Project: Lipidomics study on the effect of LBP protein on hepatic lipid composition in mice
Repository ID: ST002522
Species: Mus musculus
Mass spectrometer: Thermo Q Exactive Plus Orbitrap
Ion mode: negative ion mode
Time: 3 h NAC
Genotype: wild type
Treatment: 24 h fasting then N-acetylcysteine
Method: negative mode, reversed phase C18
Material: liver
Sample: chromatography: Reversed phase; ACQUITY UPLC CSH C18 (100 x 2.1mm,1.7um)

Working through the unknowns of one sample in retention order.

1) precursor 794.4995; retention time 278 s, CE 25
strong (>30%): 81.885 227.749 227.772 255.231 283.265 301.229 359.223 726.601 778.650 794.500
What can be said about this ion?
Tentative composition C43H73NO10P-. This scan alone may not settle the call.

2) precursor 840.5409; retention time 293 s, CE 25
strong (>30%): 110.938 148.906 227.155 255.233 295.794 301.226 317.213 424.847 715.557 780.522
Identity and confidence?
Tentative composition C45H79NO11P-.

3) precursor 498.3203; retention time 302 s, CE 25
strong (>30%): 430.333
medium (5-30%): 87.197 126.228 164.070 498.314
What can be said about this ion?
Tentatively N-Stearoyl phenylalanine, CCCCCCCCCCCCCCCCCC(=O)NC(Cc1ccccc1)C(=O)O or a related isomer (C27H45NO3, [M-H+HCOONa]-). Another ion of the same compound would help confirm this.
Peak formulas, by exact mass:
- 164.070: C7H11NNaO2-
- 430.333: C27H44NO3-
- 498.314: precursor

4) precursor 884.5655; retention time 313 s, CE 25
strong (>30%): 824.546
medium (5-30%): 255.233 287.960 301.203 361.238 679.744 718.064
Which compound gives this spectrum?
Tentative composition C47H83NO12P-.
Peak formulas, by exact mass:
- 255.233: C16H31O2-
- 301.203: C19H27NO2-•
- 361.238: C22H33O4-
- 824.546: C45H79NO10P-

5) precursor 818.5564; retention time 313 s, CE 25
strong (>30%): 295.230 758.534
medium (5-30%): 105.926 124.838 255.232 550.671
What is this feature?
A weak lead: PC 34:2;O, C42H80NO9P, [M+HCOO]-.
Peak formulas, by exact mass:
- 255.232: C16H31O2-
- 295.230: C21H29N-•
- 758.534: C41H77NO9P-

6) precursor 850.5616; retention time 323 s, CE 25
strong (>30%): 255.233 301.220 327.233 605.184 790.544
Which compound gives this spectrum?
Ion C47H81NO10P-, likely [M+HCOO]- of C46H80NO8P; structure open.

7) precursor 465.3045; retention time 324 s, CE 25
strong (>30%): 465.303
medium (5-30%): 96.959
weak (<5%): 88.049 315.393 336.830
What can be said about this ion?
Ion formula C27H45O4S-; adduct and structure open.

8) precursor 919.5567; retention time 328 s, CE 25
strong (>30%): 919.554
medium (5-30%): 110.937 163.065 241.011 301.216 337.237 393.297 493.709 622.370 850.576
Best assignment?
A weak lead: PI 38:3;O2, C47H85O15P, [M-H]-.
Peak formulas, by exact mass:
- 241.011: C6H10O8P-
- 301.216: C20H29O2-
- 337.237: C20H33O4-
- 919.554: precursor

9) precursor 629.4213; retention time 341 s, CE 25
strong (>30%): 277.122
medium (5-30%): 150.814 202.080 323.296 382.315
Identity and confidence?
Tentative composition C41H57O5-.

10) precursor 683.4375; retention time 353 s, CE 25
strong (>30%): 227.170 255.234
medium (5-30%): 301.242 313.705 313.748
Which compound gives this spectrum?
Ion formula C37H63O11-; adduct and structure open.

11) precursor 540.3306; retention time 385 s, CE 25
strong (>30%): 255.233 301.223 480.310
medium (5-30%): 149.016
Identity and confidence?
Probably LPC 16:0, C24H50NO7P, as [M+HCOO]-.
Peak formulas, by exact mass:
- 255.233: C16H31O2-
- 480.310: C23H47NO7P-

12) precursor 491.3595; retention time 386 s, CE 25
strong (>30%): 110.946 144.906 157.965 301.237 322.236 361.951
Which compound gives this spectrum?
Tentative composition C26H51O8-. Some main peaks are unassigned, so the spectrum may be mixed.

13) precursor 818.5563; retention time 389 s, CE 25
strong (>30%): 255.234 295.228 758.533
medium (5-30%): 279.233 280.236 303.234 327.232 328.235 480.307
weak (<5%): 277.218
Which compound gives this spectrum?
A weak lead: PC 34:2;O, C42H80NO9P, [M+HCOO]-.
Peak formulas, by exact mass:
- 255.234: C16H31O2-
- 277.218: C18H29O2-
- 279.233: C18H31O2-
- 295.228: C18H31O3-
- 327.232: C22H31O2-
- 758.533: C41H77NO9P-

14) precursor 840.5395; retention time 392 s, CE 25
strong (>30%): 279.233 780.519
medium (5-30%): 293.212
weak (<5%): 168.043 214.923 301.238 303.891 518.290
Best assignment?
Ion C45H79NO11P-, likely [M+HCOO]- of C44H78NO9P; structure open. Likely class: Glycerophospholipids.
Peak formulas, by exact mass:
- 279.233: C18H31O2-
- 293.212: C18H29O3-
- 301.238: C17H33O4-
- 780.519: C43H75NO9P-

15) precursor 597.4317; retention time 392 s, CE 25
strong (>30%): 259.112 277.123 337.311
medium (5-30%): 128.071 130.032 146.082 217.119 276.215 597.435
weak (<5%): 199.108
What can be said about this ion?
Tentative composition C33H61N2O5S-. Another ion of the same compound would help confirm this.
Peak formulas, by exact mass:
- 128.071: C6H10NO2-
- 130.032: C5H8NOS-
- 146.082: C6H12NO3-
- 199.108: C9H15N2O3-
- 217.119: C9H17N2O4-
- 259.112: C11H19N2O3S-
- 337.311: C22H41O2-
- 597.435: precursor

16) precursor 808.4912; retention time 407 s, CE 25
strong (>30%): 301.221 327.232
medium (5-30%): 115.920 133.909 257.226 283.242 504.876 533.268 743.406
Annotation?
A weak lead: PE 42:11, C47H72NO8P, [M-H]-.

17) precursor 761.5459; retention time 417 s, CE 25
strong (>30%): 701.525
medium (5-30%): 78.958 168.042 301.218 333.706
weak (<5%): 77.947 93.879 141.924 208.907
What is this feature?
Ion C40H78N2O9P-, likely [M+HCOO]- of C39H77N2O7P; structure open. Likely class: Sphingolipids.
Peak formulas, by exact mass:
- 168.042: C4H11NO4P-
- 301.218: C20H29O2-
- 701.525: C38H74N2O7P-

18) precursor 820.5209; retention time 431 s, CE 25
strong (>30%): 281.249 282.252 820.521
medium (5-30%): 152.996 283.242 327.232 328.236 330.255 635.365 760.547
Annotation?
Tentative composition C46H76O10P-.

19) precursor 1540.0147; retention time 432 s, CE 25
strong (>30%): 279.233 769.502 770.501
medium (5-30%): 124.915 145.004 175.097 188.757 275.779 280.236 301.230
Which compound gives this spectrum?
Tentative composition C84H149O20P2-. Another ion of the same compound would help confirm this. Some main peaks are unassigned, so the spectrum may be mixed.

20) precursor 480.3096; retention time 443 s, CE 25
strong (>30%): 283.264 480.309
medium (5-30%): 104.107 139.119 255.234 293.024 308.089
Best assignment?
A weak lead: LPE 18:0, C23H48NO7P, [M-H]-.
Peak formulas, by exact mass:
- 255.234: C16H31O2-
- 283.264: C18H35O2-
- 480.309: precursor

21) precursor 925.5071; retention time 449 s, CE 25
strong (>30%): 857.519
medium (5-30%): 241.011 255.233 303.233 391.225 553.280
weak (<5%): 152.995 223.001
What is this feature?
Probably PI 36:4, C45H79O13P, as [M-H+HCOONa]-. Another ion of the same compound would help confirm this.
Peak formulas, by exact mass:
- 255.233: C16H31O2-
- 303.233: C20H31O2-
- 857.519: C45H78O13P-

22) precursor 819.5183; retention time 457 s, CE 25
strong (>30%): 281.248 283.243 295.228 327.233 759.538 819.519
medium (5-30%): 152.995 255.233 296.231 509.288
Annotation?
Tentative composition C44H77NaO10P-.
Peak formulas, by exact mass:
- 255.233: C16H31O2-
- 281.248: C18H33O2-
- 283.243: C21H31-
- 295.228: C18H31O3-
- 327.233: C22H31O2-
- 819.519: precursor

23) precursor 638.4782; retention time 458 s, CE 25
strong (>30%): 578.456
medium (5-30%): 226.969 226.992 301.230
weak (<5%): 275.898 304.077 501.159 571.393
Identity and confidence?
Tentative formulas, best first: C33H69NO8P- 0.31. Precursor loses C2H4O2 to 578.456.

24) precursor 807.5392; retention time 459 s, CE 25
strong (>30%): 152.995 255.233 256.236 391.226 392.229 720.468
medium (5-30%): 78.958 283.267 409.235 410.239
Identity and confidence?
Tentative composition C42H80O12P-. The spectrum may be mixed.
Peak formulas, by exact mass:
- 152.995: C3H6O5P-
- 255.233: C16H31O2-
- 391.226: C19H36O6P-
- 409.235: C19H38O7P-

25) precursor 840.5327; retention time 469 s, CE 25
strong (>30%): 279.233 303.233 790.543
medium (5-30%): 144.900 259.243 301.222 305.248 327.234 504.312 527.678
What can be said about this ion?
Probably PC 38:6, C46H80NO8P, as [M+Cl]-.
Peak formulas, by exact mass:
- 259.243: C19H31-
- 279.233: C18H31O2-
- 303.233: C20H31O2-
- 305.248: C20H33O2-
- 327.234: C22H31O2-

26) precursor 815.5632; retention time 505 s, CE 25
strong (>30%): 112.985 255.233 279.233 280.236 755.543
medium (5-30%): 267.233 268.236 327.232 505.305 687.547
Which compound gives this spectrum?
Ion formula C44H81NO10P-; adduct and structure open. What was isolated is the M+1 isotope of that ion.

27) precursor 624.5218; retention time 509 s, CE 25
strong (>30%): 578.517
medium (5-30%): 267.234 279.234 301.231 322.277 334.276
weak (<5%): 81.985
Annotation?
Ion formula C37H70NO6-; adduct and structure open.

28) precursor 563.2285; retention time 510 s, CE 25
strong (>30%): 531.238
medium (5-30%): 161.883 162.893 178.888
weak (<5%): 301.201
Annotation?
Tentative formulas, best first: C32H35O9- 0.70. The first would be C32H36O9 as [M-H]-.

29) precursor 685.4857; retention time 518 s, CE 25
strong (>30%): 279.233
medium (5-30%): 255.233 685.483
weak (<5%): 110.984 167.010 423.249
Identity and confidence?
No confident match or formula.

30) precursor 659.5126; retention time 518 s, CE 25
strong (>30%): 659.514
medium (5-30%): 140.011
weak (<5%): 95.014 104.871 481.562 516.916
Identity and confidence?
A weak lead: PE-Cer 34:1;O2, C36H73N2O6P, [M-H]-.
Peak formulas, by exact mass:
- 95.014: C5H3O2-
- 140.011: C2H7NO4P-
- 659.514: precursor
